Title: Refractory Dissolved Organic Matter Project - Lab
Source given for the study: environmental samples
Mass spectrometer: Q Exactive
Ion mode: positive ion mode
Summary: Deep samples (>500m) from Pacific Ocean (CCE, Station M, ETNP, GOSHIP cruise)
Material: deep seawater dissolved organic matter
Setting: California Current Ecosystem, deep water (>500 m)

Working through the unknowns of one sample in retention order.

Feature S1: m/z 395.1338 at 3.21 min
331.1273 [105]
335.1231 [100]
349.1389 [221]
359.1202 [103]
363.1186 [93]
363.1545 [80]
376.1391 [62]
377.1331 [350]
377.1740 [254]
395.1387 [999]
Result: Tentative composition C19H23O9+. A better scan would help confirm this.

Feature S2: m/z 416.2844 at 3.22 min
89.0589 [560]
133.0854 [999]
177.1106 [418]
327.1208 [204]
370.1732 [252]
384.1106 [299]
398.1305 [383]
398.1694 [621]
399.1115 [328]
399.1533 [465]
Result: Tentative composition C18H42NO9+. A better scan would help confirm this.

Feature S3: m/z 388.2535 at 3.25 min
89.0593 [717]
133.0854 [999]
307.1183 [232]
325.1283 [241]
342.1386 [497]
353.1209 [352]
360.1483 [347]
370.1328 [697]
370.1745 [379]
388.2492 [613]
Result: Likely Octaethylene glycol, OCCOCCOCCOCCOCCOCCOCCOCCO (C16H34O9, [M+NH4]+).

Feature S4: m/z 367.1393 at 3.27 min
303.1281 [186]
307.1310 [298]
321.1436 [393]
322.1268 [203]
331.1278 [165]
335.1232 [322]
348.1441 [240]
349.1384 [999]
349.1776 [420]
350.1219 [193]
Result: Reads as metal adduct ion. Estimated probability 0.51.

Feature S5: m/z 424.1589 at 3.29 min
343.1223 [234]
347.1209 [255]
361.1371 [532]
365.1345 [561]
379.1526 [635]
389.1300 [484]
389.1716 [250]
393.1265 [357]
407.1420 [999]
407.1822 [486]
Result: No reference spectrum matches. No confident formula.

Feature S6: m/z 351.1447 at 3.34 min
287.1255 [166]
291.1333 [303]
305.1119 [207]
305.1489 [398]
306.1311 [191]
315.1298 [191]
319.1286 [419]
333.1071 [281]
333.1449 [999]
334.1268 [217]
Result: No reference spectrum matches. No confident formula.

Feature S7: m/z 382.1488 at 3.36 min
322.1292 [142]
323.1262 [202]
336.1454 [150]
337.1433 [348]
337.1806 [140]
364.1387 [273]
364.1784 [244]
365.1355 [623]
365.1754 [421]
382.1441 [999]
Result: Reads as metal adduct ion. A better scan would help confirm this. Estimated probability 0.55.

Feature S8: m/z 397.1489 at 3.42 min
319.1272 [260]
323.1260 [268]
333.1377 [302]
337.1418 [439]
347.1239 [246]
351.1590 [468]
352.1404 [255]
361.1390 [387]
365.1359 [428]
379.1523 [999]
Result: Reads as metal adduct ion. Estimated probability 0.71.

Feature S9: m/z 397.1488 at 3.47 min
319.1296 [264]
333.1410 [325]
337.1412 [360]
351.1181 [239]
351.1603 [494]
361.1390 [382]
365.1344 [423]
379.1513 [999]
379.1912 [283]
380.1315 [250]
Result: Reads as metal adduct ion. Estimated probability 0.71.

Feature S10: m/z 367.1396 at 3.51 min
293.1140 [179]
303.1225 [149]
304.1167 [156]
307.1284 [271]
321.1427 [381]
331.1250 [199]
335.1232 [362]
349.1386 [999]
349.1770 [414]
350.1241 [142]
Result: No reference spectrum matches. No confident formula. Neutral losses: CH2O2 + H2O to 303.1225.

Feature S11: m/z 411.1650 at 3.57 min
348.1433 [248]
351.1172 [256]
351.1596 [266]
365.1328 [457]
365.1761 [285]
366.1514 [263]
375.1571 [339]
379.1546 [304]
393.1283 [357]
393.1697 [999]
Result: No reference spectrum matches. No confident formula.

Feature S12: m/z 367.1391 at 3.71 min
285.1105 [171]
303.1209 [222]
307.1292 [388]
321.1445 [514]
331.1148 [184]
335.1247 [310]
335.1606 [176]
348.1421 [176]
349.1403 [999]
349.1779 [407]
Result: Tentative composition C18H23O8+. A better scan would help confirm this.

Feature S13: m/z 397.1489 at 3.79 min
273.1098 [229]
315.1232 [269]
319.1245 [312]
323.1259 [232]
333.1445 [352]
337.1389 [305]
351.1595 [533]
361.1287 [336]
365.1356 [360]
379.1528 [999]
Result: Reads as metal adduct ion. Estimated probability 0.71.

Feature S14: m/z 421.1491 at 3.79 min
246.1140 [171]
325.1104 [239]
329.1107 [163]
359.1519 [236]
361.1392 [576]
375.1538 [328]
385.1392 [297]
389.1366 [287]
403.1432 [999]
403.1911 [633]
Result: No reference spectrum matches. No confident formula.

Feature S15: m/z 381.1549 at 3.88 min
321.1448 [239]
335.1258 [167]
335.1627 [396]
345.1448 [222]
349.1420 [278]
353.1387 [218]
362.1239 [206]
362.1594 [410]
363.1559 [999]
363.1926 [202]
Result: Tentative composition C19H25O8+. A better scan would help confirm this.

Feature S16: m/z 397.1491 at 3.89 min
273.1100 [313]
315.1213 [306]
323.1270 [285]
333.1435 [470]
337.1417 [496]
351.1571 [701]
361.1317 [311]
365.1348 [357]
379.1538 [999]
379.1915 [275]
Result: Reads as metal adduct ion. Estimated probability 0.71.

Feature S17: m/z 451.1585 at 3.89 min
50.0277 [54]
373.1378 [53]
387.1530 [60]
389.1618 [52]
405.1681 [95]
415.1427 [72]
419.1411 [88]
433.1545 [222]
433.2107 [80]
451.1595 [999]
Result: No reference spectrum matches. No confident formula.

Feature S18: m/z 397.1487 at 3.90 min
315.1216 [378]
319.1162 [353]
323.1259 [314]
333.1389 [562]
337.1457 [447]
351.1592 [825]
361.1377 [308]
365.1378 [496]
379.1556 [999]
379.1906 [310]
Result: Reads as metal adduct ion. Estimated probability 0.71.

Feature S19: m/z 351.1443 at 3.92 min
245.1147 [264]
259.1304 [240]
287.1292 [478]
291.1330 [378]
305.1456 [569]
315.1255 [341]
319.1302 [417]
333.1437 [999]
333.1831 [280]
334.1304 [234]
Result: Tentative composition C18H23O7+. A better scan would help confirm this.

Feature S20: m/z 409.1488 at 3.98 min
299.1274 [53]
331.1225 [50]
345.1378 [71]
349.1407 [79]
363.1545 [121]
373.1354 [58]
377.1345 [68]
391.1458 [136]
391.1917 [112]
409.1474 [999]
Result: Composition C20H25O9+; not identified further. A better scan would help confirm this.

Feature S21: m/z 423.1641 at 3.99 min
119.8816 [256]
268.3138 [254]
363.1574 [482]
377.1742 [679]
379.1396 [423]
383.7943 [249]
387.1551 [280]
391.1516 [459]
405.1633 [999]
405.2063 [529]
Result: Composition C21H27O9+; not identified further. A better scan would help confirm this.

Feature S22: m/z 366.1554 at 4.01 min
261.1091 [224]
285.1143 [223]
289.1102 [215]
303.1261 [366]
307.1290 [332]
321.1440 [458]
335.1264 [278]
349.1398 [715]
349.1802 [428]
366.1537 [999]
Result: Tentative composition C18H24NO7+.

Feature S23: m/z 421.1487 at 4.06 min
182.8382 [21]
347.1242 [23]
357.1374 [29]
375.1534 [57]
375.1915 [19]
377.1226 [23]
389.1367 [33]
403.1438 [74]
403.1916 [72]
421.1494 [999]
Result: Tentative composition C21H25O9+. A better scan would help confirm this.

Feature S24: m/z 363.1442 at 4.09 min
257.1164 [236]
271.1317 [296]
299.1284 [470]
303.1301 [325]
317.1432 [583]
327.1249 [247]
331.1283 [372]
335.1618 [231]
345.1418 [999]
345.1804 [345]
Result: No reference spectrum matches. No confident formula. Neutral losses: CH2O2 + H2O to 299.1284.

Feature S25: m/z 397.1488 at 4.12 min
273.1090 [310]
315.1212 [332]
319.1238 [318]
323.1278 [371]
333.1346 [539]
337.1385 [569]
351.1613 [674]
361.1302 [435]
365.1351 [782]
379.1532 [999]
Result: Tentative composition C19H25O9+. This ion alone may not settle the call.

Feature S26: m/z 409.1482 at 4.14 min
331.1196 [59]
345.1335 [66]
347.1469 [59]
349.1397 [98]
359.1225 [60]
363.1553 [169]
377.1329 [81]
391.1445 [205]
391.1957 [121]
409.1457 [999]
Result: Tentative composition C20H25O9+.

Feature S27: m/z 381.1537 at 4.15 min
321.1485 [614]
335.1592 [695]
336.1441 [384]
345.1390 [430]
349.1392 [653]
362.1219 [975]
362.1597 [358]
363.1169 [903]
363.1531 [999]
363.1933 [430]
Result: Tentative composition C19H25O8+. A better scan would help confirm this.

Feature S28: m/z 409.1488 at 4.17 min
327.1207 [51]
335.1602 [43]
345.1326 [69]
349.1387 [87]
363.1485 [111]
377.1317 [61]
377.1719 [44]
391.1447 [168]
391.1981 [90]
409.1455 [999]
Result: Tentative composition C20H25O9+.

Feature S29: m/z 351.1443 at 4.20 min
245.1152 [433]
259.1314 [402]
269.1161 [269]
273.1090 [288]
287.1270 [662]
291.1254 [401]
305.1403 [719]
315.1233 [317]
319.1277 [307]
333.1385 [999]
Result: C18H23O7+; most likely C18H22O7 as [M+H]+. No structure assigned.

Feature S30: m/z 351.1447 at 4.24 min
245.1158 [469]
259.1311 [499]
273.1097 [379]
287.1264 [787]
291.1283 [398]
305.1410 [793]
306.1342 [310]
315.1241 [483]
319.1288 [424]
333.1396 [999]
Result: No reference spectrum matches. No confident formula. Neutral losses: 2 H2O to 315.1241.

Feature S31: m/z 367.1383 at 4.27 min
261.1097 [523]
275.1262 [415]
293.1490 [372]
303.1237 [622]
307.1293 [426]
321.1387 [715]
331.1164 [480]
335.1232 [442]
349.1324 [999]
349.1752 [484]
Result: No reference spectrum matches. No confident formula. Neutral losses: 2 H2O to 331.1164.

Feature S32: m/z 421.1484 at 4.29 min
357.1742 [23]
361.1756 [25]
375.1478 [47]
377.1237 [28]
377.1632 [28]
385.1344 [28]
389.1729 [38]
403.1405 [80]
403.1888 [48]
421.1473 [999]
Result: Composition C21H25O9+; not identified further. A better scan would help confirm this.

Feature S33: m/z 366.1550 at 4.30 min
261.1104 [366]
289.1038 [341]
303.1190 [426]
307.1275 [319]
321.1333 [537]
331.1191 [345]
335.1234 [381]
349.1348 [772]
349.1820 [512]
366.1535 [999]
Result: Tentative composition C18H24NO7+. A better scan would help confirm this.

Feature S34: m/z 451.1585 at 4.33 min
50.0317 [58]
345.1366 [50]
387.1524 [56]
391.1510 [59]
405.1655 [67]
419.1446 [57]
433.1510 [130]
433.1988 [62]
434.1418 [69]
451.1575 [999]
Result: Composition C22H27O10+; not identified further. A better scan would help confirm this.
